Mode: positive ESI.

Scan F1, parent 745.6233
59.0626 4
184.0762 4 C12H10NO+
219.1684 2 C10H23N2O3+
310.3110 1 C20H40NO+
311.3184 2
337.2754 1
338.2729 1
370.3443 2
604.5184 1
685.4346 2
685.5566 4 C40H78O6P+ loss of C2H8N2
686.5455 1 C39H77NO6P+ loss of C3H9N
686.6583 4
687.6528 4
745.6168 100 C42H86N2O6P+ (precursor)
Call: Ion formula probably C42H86N2O6P+. (p = 0.80). Eluted at 9.0 min.

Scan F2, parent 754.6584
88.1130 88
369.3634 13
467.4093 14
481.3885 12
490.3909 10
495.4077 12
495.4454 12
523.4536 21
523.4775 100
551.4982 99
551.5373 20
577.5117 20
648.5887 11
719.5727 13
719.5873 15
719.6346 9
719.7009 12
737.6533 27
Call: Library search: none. Formula: undetermined. By mass alone: 88.1130 C5H14N+. Eluted at 9.1 min.

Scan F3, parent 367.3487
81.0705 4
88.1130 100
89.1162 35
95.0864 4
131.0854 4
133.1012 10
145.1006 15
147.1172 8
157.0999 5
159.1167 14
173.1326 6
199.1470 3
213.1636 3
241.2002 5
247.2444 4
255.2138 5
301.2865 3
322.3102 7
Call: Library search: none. Formula: undetermined. By mass alone: 159.1167 C12H15+, 147.1172 C11H15+, 145.1006 C11H13+, 133.1012 C10H13+, 88.1130 C5H14N+. Eluted at 9.2 min.

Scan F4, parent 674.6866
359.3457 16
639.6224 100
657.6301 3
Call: Likely inorganic or metal-containing ion. (p = 0.80). Eluted at 9.2 min.

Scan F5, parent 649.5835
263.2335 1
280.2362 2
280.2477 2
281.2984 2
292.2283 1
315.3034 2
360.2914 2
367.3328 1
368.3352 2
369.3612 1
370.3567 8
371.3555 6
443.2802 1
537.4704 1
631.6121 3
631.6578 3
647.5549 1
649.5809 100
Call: Ion formula probably C45H75O2+. What was isolated is the M+2 isotope of that ion. Eluted at 9.3 min.

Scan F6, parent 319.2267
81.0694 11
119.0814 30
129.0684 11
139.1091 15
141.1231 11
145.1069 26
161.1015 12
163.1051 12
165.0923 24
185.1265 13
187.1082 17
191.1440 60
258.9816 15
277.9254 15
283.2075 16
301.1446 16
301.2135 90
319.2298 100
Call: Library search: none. Formula: undetermined. By mass alone: 81.0694 C6H9+. Eluted at 9.4 min.

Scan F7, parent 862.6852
543.4382 6 C35H59O4+
547.4680 6 C35H63O4+
549.4865 19 C35H65O4+
551.5065 34
561.4524 7 C35H61O5+
563.4658 36 C35H63O5+
565.4761 18
575.5042 20 C37H67O4+
577.5223 24
589.4837 94 C37H65O5+
591.4951 11 C37H67O5+
597.4796 6
601.5125 8
603.5363 8 C39H71O4+
617.5097 11 C39H69O5+
623.5023 5 C41H67O4+
845.7228 100
862.6839 59 C55H92NO6+ (precursor)
Call: Composition C55H92NO6+; not identified further. Class: Glycerolipids. (p = 0.94). Eluted at 9.4 min.

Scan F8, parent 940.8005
285.2211 4 C20H29O+
577.5182 12 C37H69O4+
578.5190 2
579.5201 2
601.5147 3
603.5344 52 C39H71O4+
621.4878 3
623.5037 12 C41H67O4+
625.5182 3
649.5197 5
905.7598 95 C59H101O6+ loss of H2O + NH3
922.7849 2
923.7608 2
940.7963 100 C59H106NO7+ (precursor)
Call: Ion formula probably C59H106NO7+. Eluted at 9.4 min.

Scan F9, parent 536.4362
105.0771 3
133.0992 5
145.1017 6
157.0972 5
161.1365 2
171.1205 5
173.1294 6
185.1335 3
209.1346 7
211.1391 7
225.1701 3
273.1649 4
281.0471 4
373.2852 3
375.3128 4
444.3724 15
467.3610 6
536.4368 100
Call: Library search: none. Formula: undetermined. By mass alone: 145.1017 C11H13+. Eluted at 9.4 min.

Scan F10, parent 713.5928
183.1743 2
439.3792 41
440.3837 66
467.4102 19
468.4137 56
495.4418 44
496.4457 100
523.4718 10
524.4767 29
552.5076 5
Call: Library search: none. Formula candidates: C42H81O8+, score 0.59. If right, neutral C42H80O8, [M+H]+. If C42H81O8+: assigned ions: 523.4718 C33H63O4+, 495.4418 C31H59O4+, 467.4102 C29H55O4+, 439.3792 C27H51O4+. Eluted at 9.4 min.

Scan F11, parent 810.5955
88.1133 61
184.0723 30 C5H15NO4P+
236.2342 4
264.2674 5 C18H34N+
523.4723 32 C33H63O4+
530.5324 7 C36H68NO+
537.4447 4
537.4724 5
549.4929 3
551.5062 100
579.5488 4
582.4617 4
751.5154 3
793.5400 3
793.6942 3
793.7479 4
808.0515 3
808.1758 3
Call: Likely formula C46H84NO8P ([M+H]+, ion C46H85NO8P+). Class: Glycerophospholipids. (p = 0.89). Eluted at 9.7 min.

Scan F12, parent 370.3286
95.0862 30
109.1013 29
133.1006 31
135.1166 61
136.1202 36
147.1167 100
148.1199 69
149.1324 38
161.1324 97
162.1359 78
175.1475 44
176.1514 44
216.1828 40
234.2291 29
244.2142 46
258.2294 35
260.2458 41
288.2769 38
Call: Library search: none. Formula: undetermined. By mass alone: 161.1324 C12H17+, 149.1324 C11H17+, 147.1167 C11H15+, 135.1166 C10H15+, 133.1006 C10H13+, 109.1013 C8H13+, 95.0862 C7H11+. Eluted at 10.9 min.

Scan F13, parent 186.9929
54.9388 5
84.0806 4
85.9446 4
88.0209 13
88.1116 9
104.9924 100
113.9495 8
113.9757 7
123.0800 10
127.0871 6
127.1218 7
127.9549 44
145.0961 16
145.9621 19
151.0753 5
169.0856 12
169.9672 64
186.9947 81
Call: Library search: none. Formula: undetermined. Eluted at 12.1 min.

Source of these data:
Method: reversed-phase LC-MS QTOF positive mode
Run type: pooled QC
Dataset: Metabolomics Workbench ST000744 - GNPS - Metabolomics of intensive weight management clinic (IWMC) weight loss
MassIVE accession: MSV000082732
